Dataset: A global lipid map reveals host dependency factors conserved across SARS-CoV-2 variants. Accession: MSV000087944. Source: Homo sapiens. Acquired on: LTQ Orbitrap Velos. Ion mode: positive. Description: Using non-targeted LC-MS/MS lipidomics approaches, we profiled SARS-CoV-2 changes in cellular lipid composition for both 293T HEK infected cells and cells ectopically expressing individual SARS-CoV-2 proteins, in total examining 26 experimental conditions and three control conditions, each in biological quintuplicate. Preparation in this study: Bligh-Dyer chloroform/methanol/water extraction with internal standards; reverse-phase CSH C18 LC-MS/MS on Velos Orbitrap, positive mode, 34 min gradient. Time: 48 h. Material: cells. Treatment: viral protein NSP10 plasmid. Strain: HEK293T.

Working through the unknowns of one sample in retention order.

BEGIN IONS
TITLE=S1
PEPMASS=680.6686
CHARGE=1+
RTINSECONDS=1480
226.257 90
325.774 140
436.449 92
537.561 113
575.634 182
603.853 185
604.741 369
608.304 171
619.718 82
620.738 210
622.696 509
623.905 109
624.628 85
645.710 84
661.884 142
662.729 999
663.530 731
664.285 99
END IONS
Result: Likely inorganic or metal-containing ion. Confidence 0.65.

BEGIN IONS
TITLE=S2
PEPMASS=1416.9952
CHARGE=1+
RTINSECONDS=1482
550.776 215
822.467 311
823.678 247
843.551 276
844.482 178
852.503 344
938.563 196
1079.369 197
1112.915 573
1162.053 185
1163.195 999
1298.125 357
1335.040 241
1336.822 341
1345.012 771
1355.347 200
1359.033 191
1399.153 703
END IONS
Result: Ion formula probably C77H144NO17P2+.

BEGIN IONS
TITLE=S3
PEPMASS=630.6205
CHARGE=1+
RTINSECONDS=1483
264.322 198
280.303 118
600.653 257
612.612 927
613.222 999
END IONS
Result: Likely inorganic or metal-containing ion. Confidence 0.80.

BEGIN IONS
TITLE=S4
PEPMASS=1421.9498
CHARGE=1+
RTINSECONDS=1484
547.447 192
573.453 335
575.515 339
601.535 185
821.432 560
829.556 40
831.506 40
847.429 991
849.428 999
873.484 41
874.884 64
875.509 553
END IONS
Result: Ion formula probably C77H140NaO17P2+. This ion alone may not settle the call. Some main peaks are unassigned, so the spectrum may be mixed.

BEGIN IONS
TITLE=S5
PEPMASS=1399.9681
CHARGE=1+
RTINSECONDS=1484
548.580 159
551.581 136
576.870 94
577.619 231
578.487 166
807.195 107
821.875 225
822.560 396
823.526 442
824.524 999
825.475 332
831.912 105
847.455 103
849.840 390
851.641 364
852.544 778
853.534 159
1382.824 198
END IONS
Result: Ion formula probably C77H141O17P2+. This ion alone may not settle the call. Some main peaks are unassigned, so the spectrum may be mixed.

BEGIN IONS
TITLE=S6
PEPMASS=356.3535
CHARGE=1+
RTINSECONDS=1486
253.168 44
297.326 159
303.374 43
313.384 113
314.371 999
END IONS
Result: Ion formula probably C22H46NO2+. Some main peaks are unassigned, so the spectrum may be mixed.

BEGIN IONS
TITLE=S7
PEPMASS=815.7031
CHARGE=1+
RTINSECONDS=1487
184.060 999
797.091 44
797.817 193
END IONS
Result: Ion formula probably C47H96N2O6P+.

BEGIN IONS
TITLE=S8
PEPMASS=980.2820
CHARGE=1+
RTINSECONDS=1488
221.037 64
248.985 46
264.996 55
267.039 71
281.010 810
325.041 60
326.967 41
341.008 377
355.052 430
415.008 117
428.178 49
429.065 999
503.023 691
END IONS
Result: Likely siloxane background ion. A better scan would help confirm this. Confidence 0.93.

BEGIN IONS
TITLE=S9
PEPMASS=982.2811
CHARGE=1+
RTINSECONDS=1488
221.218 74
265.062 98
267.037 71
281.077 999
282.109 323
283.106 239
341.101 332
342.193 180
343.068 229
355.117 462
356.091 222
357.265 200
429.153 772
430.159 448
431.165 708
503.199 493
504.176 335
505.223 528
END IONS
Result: Likely siloxane background ion. A better scan would help confirm this. Confidence 0.93.

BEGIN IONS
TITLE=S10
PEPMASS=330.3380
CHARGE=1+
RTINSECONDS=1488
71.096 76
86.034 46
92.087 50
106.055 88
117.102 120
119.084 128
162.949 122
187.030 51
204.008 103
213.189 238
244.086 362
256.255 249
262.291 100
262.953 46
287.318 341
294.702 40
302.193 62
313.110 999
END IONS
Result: Ion formula probably C20H44NO2+. Some main peaks are unassigned, so the spectrum may be mixed.

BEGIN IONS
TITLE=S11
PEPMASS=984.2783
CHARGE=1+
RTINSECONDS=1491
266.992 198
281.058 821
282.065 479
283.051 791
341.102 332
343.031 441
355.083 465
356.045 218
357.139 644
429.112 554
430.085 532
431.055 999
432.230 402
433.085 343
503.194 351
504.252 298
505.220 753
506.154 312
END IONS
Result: Likely siloxane background ion. A better scan would help confirm this. Confidence 0.93.

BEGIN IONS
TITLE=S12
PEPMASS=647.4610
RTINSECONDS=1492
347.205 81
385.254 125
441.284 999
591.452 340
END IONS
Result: Ion formula C42H64O3P+; adduct and structure open. A better scan would help confirm this. Some main peaks are unassigned, so the spectrum may be mixed.

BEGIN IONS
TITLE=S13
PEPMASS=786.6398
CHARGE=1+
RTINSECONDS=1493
184.074 184 C5H15NO4P+
294.317 79 C20H40N+
313.275 44 C19H37O3+
321.317 41 C22H41O+
367.322 151 C23H43O3+
392.294 155 C20H43NO4P+
395.354 999 C25H47O3+
423.385 122 C27H51O3+
END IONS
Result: A weak lead: PE O-40:2, C45H88NO7P, [M+H]+. Confidence 0.55.

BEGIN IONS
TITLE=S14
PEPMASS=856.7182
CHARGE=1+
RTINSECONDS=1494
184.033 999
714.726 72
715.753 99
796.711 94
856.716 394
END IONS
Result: Ion formula probably C50H99NO7P+. A better scan would help confirm this. Some main peaks are unassigned, so the spectrum may be mixed.

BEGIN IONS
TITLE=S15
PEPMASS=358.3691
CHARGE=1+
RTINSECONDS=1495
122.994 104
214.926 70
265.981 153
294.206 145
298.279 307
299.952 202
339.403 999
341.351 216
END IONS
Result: Ion formula probably C22H48NO2+.

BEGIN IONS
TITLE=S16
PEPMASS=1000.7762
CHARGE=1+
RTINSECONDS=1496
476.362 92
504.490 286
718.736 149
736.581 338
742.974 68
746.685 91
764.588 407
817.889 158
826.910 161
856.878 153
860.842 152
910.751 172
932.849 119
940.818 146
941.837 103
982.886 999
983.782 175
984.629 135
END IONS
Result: Ion formula probably C60H107NO8P+. A better scan would help confirm this.

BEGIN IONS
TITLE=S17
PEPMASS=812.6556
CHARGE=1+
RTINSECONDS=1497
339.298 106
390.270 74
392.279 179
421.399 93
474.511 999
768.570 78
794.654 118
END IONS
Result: Ion formula C47H91NO7P+; adduct and structure open. A better scan would help confirm this.

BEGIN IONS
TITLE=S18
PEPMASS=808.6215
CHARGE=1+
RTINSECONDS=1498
95.086 104 C7H11+
97.065 88 C6H9O+
120.967 582
121.102 87 C9H13+
135.117 93 C10H15+
145.998 121 C2H6NNaO3P+
164.009 837 C2H8NNaO4P+
184.074 210
252.270 112 C17H34N+
264.270 999 C18H34N+
278.285 443 C19H36N+
282.280 98 C18H36NO+
307.301 261 C21H39O+
363.363 109 C25H47O+
497.302 184 C25H47NaO6P+
645.620 220
667.603 220 C43H80NaO3+ (loss of C2H8NO4P)
765.580 687 C43H83NaO7P+ (loss of C2H5N)
END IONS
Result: Ion formula probably C45H88NNaO7P+. This ion alone may not settle the call. Confidence 0.86.

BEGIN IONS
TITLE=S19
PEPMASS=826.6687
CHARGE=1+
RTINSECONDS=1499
146.983 568 C2H5NaO4P+
184.074 45
621.621 536 C41H81O3+
643.603 179
767.596 999 C43H85NaO7P+ (loss of C3H9N)
826.674 139 C46H94NNaO7P+ (precursor)
END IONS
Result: Ion C46H94NNaO7P+, likely [M+Na]+ of C46H94NO7P; structure open. Likely class: Glycerophospholipids. Confidence 0.78.

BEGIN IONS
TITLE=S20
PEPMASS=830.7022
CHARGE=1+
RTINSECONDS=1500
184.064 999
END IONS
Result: Ion formula probably C48H97NO7P+. A better scan would help confirm this.

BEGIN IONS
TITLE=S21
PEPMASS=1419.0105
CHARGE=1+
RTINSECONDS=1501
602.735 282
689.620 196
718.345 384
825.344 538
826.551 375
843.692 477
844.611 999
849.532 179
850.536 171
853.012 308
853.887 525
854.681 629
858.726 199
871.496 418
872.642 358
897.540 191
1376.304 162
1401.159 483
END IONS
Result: Ion formula probably C77H146NO17P2+. A better scan would help confirm this. Some main peaks are unassigned, so the spectrum may be mixed.

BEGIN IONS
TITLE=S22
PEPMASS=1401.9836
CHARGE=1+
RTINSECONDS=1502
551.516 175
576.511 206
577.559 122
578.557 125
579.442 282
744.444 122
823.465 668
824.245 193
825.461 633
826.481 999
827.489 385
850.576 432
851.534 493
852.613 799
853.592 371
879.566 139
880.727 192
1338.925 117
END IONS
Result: Ion formula probably C77H143O17P2+. This ion alone may not settle the call. Some main peaks are unassigned, so the spectrum may be mixed.

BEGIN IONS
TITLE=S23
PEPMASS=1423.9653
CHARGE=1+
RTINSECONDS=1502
95.086 44 C7H11+
121.102 41 C9H13+
237.223 49 C16H29O+
256.960 105 C3H8NaO8P2+
265.254 64 C18H33O+
274.970 999 C3H10NaO9P2+
547.474 68
575.506 981
603.539 62
849.471 74
END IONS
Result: A weak lead: CL 68:4, C77H142O17P2, [M+Na]+. Confidence 0.53.

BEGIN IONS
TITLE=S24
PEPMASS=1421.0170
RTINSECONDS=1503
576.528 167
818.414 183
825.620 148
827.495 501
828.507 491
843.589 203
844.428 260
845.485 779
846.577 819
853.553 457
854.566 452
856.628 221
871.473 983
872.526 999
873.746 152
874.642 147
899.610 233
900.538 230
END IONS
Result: Ion formula probably C77H146NO17P2+. What was isolated is the M+2 isotope of that ion.

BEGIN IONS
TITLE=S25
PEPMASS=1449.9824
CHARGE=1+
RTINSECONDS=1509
95.086 65 C7H11+
256.960 95 C3H8NaO8P2+
265.253 56 C18H33O+
274.970 999 C3H10NaO9P2+
573.490 53
575.505 412
601.521 374
603.536 85
END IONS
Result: Ion formula probably C79H144NaO17P2+. Confidence 0.64.
